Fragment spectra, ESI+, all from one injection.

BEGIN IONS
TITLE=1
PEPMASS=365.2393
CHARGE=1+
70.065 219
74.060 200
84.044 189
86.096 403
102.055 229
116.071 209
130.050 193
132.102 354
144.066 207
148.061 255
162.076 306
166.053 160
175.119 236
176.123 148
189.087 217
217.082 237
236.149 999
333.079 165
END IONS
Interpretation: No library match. No confident formula. Small ions: 144.066 C6H10NO3+, 130.050 C5H8NO3+, 116.071 C5H10NO2+, 102.055 C4H8NO2+, 86.096 C5H12N+, 84.044 C4H6NO+, 74.060 C3H8NO+, 70.065 C4H8N+. Commonly read as 86.096 (leucine or isoleucine immonium), 84.044 (glutamate or glutamine fragment), 70.065 (proline immonium), though other structures fit. Observed at 0.3 min.

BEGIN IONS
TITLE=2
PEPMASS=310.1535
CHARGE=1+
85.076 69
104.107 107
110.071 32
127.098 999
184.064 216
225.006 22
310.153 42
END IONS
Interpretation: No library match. No confident formula. Small ions: 104.107 C5H14NO+, 85.076 C4H9N2+. Observed at 0.3 min.

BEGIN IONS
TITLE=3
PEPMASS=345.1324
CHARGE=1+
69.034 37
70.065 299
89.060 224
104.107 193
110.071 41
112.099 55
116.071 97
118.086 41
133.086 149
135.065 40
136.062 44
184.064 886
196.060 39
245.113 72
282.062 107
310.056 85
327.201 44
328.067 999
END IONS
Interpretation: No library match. No confident formula. Small ions: 116.071 C5H10NO2+, 104.107 C5H14NO+, 89.060 C4H9O2+, 70.065 C4H8N+. Commonly read as 104.107 (choline), 89.060 (polyethylene glycol unit), 70.065 (proline immonium), though other structures fit. Observed at 0.3 min.

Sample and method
Source given for the study: environmental samples
Instrument: Q Exactive
Preparation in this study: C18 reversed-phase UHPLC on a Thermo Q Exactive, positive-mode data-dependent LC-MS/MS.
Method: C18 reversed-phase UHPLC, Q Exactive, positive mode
Data set: EMP 500 Metabolomics
